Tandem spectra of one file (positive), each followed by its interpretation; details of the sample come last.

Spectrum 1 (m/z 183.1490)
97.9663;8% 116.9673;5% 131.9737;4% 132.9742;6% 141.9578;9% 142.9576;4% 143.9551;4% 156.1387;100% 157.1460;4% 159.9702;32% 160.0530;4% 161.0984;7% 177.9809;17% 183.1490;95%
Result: C10H19N2O+; most likely C10H18N2O as [M+H]+. No structure assigned. Confidence 0.89. Eluted at 154 s.
Fragment ions: 183.1490 = C10H19N2O+ precursor | 156.1387 = C9H18NO+ loss of HCN

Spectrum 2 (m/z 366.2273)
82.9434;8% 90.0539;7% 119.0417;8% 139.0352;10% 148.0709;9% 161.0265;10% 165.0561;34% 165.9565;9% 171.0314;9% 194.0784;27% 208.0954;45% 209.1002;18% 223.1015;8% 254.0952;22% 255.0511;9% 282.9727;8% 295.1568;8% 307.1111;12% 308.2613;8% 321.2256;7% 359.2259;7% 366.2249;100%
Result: Composition C20H32NO5+; not identified further. Eluted at 171 s.

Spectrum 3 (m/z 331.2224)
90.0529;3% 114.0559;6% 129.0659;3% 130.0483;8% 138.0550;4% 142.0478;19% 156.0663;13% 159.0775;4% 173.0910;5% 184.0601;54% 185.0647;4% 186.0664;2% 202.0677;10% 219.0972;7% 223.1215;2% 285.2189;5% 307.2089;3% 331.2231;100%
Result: Composition C16H31N2O5+; not identified further. A better scan would help confirm this. Eluted at 159 s.

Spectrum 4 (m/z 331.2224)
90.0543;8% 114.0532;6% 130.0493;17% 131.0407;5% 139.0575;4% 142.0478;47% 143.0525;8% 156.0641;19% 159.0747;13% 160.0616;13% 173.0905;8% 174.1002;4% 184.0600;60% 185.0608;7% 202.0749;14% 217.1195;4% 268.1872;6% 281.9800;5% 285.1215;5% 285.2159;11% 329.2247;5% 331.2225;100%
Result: Composition C16H31N2O5+; not identified further. A better scan would help confirm this. Eluted at 160 s.

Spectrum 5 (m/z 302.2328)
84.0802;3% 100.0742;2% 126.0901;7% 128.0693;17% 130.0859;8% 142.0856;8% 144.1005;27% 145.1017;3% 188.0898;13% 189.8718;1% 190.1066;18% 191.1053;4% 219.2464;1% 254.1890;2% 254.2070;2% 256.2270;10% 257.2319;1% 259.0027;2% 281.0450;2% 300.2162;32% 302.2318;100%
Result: Composition C16H32NO4+; not identified further. Likely class: Carboxylic acids and derivatives. Confidence 0.97. Eluted at 169 s.
Fragment ions: 302.2318 = C16H32NO4+ precursor | 256.2270 = C15H30NO2+ loss of CH2O2 | 190.1066 = C8H16NO4+ | 188.0898 = C8H14NO4+ | 144.1005 = C7H14NO2+ | 142.0856 = C7H12NO2+ | 130.0859 = C6H12NO2+ | 128.0693 = C6H10NO2+ | 126.0901 = C7H12NO+ | 100.0742 = C5H10NO+ | 84.0802 = C5H10N+

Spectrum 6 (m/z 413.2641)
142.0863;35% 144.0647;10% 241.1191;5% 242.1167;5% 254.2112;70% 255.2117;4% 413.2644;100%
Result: Tentative composition C24H38NaO4+. Another ion of the same compound would help confirm this. Some main peaks are unassigned, so the spectrum may be mixed. Eluted at 160 s.

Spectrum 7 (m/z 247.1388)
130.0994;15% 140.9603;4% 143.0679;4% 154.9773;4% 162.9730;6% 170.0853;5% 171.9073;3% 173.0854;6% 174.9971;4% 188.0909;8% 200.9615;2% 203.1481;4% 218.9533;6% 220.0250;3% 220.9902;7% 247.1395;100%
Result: Composition C9H19N4O4+; not identified further. A better scan would help confirm this. Eluted at 149 s.

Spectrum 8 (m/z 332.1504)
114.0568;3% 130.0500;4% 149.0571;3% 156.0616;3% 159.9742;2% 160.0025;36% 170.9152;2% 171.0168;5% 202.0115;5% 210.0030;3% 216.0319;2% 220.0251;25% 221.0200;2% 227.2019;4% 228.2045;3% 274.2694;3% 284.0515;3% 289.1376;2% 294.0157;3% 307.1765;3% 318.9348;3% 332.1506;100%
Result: Tentative formulas, best first: C18H22NO5+ (41% of fragment height). Top candidate: [M+H]+ of C18H21NO5. Under C18H22NO5+: fragments: 220.0251 C10H6NO5+, 130.0500 C5H8NO3+. Eluted at 162 s.

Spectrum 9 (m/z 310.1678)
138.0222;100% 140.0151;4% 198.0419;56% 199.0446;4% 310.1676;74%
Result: Tentative formulas, best first: C13H28NO5S+ (54% of fragment height). Top candidate: [M+H]+ of C13H27NO5S. Under C13H28NO5S+: main product ions: 198.0419 C5H12NO5S+, 140.0151 C6H6NOS+, 138.0222 C3H8NO3S+. Eluted at 162 s.

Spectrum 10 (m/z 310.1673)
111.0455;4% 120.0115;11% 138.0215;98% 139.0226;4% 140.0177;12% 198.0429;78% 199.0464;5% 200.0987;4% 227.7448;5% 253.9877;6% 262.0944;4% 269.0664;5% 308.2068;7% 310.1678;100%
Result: Tentative formulas, best first: C13H28NO5S+ (44% of fragment height). Eluted at 164 s.

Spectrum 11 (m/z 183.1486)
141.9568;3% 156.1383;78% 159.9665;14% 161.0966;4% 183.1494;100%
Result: C10H19N2O+; most likely C10H18N2O as [M+H]+. No structure assigned. A better scan would help confirm this. Confidence 0.91. Eluted at 153 s.
Fragment ions: 183.1494 = C10H19N2O+ precursor | 156.1383 = C9H18NO+ loss of HCN

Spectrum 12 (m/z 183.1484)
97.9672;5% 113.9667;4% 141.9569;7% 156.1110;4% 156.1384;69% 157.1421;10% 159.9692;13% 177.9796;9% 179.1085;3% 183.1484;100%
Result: C10H19N2O+; most likely C10H18N2O as [M+H]+. No structure assigned. A better scan would help confirm this. Confidence 0.86. Eluted at 152 s.
Fragment ions: 183.1484 = C10H19N2O+ precursor | 156.1384 = C9H18NO+ loss of HCN

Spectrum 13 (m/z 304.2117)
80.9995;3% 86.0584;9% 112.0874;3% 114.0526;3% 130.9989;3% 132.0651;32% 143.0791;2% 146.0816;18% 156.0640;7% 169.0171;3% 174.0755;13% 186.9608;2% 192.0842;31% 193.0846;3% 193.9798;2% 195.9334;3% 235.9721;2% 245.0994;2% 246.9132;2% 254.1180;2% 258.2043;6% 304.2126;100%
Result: Losses from the precursor: CH2O2 to 258.2043. Eluted at 163 s.

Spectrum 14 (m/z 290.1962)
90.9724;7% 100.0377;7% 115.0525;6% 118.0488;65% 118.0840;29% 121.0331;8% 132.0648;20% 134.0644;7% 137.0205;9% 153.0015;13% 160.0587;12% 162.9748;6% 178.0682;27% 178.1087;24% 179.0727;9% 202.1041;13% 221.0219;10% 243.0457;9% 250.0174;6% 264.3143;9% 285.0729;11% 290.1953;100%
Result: C14H28NO5+; most likely C14H27NO5 as [M+H]+. No structure assigned. Eluted at 160 s.

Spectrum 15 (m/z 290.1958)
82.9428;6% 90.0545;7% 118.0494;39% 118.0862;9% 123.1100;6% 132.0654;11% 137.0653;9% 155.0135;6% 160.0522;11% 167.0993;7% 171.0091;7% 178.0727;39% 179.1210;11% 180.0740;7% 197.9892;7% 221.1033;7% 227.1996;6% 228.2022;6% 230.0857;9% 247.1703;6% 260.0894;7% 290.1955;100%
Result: Composition C14H28NO5+; not identified further. A better scan would help confirm this. Eluted at 161 s.

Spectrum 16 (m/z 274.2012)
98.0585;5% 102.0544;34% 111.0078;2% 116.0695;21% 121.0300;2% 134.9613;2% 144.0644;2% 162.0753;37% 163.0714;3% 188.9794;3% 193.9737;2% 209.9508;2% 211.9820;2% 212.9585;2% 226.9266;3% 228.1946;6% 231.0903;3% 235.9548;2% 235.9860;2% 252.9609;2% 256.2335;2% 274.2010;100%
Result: C14H28NO4+; most likely C14H27NO4 as [M+H]+. No structure assigned. Likely class: Carboxylic acids and derivatives. A better scan would help confirm this. Confidence 0.74. Eluted at 162 s.
Fragment ions: 274.2010 = C14H28NO4+ precursor | 228.1946 = C13H26NO2+ loss of CH2O2 | 162.0753 = C6H12NO4+ | 144.0644 = C6H10NO3+ | 116.0695 = C5H10NO2+ | 111.0078 = C5H3O3+ | 102.0544 = C4H8NO2+

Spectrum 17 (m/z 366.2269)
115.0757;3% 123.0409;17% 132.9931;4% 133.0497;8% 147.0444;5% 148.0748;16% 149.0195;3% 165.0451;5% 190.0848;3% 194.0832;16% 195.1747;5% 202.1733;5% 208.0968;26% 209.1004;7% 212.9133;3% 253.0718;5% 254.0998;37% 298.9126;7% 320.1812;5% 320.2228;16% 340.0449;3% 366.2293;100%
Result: C20H32NO5+; most likely C20H31NO5 as [M+H]+. No structure assigned. Confidence 0.78. Eluted at 170 s.
Fragment ions: 366.2293 = C20H32NO5+ precursor | 320.2228 = C19H30NO3+ loss of CH2O2 | 254.0998 = C12H16NO5+ | 208.0968 = C11H14NO3+ | 195.1747 = C13H23O+ | 190.0848 = C11H12NO2+ | 148.0748 = C9H10NO+ | 147.0444 = C9H7O2+ | 133.0497 = C5H9O4+ | 115.0757 = C6H11O2+
Ranked candidates for C20H31NO5 [M+H]+: CC(=O)N1CC2=C(CC(C(=O)OC(C)(C)C)C(C(=O)OC(C)(C)C)C2)C1, p=0.20 | not listed, p=0.80

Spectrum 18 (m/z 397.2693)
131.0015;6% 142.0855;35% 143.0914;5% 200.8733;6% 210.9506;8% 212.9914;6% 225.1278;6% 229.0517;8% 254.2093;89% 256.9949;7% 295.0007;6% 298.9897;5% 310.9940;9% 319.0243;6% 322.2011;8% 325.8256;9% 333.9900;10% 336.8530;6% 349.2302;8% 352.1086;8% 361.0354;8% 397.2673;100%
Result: Tentative composition C21H37N2O5+. Confidence 0.59. Eluted at 171 s.
Fragment ions: 397.2673 = C21H37N2O5+ precursor | 322.2011 = C18H28NO4+ loss of C3H9NO | 254.2093 = C15H28NO2+ | 142.0855 = C7H12NO2+

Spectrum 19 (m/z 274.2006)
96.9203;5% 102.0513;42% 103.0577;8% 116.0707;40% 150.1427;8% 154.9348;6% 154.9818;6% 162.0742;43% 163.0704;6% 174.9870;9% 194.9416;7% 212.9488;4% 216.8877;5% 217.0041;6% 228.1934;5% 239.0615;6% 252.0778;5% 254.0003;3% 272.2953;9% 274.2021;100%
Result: Composition C14H28NO4+; not identified further. A better scan would help confirm this. Eluted at 164 s.

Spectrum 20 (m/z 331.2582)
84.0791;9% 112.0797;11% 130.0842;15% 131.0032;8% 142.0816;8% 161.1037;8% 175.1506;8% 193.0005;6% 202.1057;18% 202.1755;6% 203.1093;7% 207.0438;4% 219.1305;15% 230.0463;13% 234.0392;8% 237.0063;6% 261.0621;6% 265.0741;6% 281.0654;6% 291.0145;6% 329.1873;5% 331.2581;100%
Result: Composition C17H35N2O4+; not identified further. A better scan would help confirm this. Eluted at 149 s.

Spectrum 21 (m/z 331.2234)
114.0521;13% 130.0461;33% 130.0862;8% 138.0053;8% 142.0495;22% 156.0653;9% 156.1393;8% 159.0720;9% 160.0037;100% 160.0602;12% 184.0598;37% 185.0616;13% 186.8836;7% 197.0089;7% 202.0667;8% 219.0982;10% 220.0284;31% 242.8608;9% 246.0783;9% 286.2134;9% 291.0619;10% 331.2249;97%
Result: Composition C16H31N2O5+; not identified further. A better scan would help confirm this. Eluted at 161 s.

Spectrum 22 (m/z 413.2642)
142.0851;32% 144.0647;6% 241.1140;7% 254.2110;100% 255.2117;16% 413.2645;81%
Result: Tentative formulas, best first: C21H37N2O6+ (53% of fragment height). Eluted at 159 s.

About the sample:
Organism or sample type: Mus musculus
MS platform: maXis
Data set: CalTech murine model autism study
Accession: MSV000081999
